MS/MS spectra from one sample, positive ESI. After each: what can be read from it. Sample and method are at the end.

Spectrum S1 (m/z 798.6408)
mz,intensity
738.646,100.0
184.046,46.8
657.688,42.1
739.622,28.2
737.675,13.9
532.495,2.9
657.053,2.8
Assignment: Ion formula C46H89NO7P+; adduct and structure open. This scan alone may not settle the call. Eluted at 1378 s.

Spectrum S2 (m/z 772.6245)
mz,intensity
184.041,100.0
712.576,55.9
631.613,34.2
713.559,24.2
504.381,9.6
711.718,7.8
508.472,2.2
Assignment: Best ion formula, uncertain: C44H87NO7P+. This scan alone may not settle the call. Eluted at 1379 s.

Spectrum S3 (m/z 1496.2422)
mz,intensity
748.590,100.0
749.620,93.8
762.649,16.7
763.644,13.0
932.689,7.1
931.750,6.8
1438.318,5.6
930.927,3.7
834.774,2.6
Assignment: Best ion formula, uncertain: C84H173N2O14P2+. Another ion of the same compound would help confirm this. Some main peaks are unassigned, so the spectrum may be mixed. Eluted at 1383 s.

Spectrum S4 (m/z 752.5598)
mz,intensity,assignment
164.009,100.0,C2H8NNaO4P+
709.519,76.7,C39H75NaO7P+ (C2H5N lost)
120.967,68.7,
279.270,47.3,C19H35O+
469.272,31.5,C23H43NaO6P+
589.559,29.8,C39H73O3+
611.541,23.5,C39H72NaO3+
145.999,14.3,C2H6NNaO3P+
95.086,13.1,C7H11+
184.075,12.6,
121.102,11.0,C9H13+
135.118,10.4,C10H15+
109.102,9.8,C8H13+
417.240,9.6,C19H39NaO6P+
97.102,9.1,C7H13+
97.065,8.9,C6H9O+
752.560,8.5,C41H80NNaO7P+ (precursor)
386.245,7.9,C18H38NNaO4P+
293.286,7.8,C20H37O+
629.553,6.2,C39H74NaO4+
186.079,5.8,
185.078,5.6,
Assignment: Best ion formula, uncertain: C41H80NNaO7P+. Class: Glycerophospholipids. This scan alone may not settle the call. Eluted at 1386 s.

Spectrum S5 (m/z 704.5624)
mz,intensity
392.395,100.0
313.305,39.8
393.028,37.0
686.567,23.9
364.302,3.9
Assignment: Best ion formula, uncertain: C39H79NO7P+. Eluted at 1386 s.

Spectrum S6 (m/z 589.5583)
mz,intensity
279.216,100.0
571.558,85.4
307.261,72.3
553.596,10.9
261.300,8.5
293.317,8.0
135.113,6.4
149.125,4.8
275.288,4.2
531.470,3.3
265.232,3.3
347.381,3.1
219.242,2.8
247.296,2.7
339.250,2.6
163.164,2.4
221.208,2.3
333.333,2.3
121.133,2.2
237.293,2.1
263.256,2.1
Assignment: Ion formula C39H73O3+; adduct and structure open. This scan alone may not settle the call. Some main peaks are unassigned, so the spectrum may be mixed. Eluted at 1390 s.

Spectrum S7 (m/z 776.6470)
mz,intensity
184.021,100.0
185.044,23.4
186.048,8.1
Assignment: Best ion formula, uncertain: C44H89NO7P+. The selected precursor is its M+2 isotope peak. Eluted at 1391 s.

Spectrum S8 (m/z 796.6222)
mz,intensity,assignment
737.550,100.0,C41H79NaO7P+ (C3H9N lost)
146.983,70.9,C2H5NaO4P+
591.575,53.7,C39H75O3+
613.556,26.4,C39H74NaO3+
184.074,2.1,
Assignment: Best ion formula, uncertain: C44H88NNaO7P+. Class: Glycerophospholipids. Eluted at 1391 s.

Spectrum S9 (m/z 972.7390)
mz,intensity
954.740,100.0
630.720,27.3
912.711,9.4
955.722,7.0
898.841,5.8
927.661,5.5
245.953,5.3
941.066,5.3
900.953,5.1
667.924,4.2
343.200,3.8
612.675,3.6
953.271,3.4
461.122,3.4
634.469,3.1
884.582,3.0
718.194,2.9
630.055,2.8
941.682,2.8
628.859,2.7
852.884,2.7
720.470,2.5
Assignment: Best ion formula, uncertain: C54H102NO13+. Eluted at 1394 s.

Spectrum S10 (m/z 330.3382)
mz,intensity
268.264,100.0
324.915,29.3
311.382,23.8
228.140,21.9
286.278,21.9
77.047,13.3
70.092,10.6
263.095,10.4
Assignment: Ion formula C20H44NO2+; adduct and structure open. Eluted at 1394 s.

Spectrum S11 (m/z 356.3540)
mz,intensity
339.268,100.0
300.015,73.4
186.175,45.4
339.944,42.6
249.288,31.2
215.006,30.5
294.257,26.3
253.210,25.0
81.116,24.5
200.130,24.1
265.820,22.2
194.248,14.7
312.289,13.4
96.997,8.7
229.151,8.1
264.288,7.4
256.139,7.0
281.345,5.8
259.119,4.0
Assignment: Ion formula C22H46NO2+; adduct and structure open. Eluted at 1398 s.

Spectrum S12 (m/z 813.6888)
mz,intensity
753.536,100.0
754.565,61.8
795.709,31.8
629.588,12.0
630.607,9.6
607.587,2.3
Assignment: Best ion formula, uncertain: C47H94N2O6P+. This scan alone may not settle the call. Some main peaks are unassigned, so the spectrum may be mixed. Eluted at 1401 s.

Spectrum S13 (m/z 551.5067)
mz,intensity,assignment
551.507,100.0,C35H67O4+ (precursor)
95.086,55.5,C7H11+
109.102,41.1,C8H13+
239.238,33.3,C16H31O+
123.118,22.2,C9H15+
97.102,20.3,C7H13+
137.133,10.1,C10H17+
111.117,6.8,C8H15+
221.228,6.2,C16H29+
151.149,4.6,C11H19+
125.133,3.1,C9H17+
165.165,2.9,C12H21+
99.117,2.2,
211.207,1.7,
495.269,1.6,
139.149,1.5,
179.180,1.4,
Assignment: Ion formula C35H67O4+; adduct and structure open. Eluted at 1401 s.

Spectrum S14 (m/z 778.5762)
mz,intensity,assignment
164.009,100.0,C2H8NNaO4P+
735.535,77.9,C41H77NaO7P+ (C2H5N lost)
120.967,71.9,
653.608,63.2,
279.270,36.2,C19H35O+
637.557,35.5,
654.611,33.8,
495.288,31.2,C25H45NaO6P+
615.575,24.1,C41H75O3+
778.572,21.4,C43H82NNaO7P+ (precursor)
262.255,20.7,C18H32N+
146.983,20.0,C2H5NaO4P+
145.999,14.5,C2H6NNaO3P+
95.086,14.5,C7H11+
109.102,10.6,C8H13+
121.102,10.2,C9H13+
97.065,10.0,C6H9O+
135.118,8.9,C10H15+
417.240,8.3,C19H39NaO6P+
97.102,8.1,C7H13+
386.246,7.0,C18H38NNaO4P+
655.567,6.8,C41H76NaO4+
Assignment: C43H82NNaO7P+; most likely C43H82NO7P as [M+Na]+. No structure assigned. Class: Glycerophospholipids. Eluted at 1402 s.

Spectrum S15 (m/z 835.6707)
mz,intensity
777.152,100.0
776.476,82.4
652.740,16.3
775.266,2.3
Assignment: Ion formula C47H93N2NaO6P+; adduct and structure open. This scan alone may not settle the call. Some main peaks are unassigned, so the spectrum may be mixed. Eluted at 1403 s.

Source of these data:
Sample origin: Homo sapiens
Acquired on: LTQ Orbitrap Velos
Sample: time: 48 h; treatment: viral protein S plasmid; material: cells; strain: HEK293T
Title: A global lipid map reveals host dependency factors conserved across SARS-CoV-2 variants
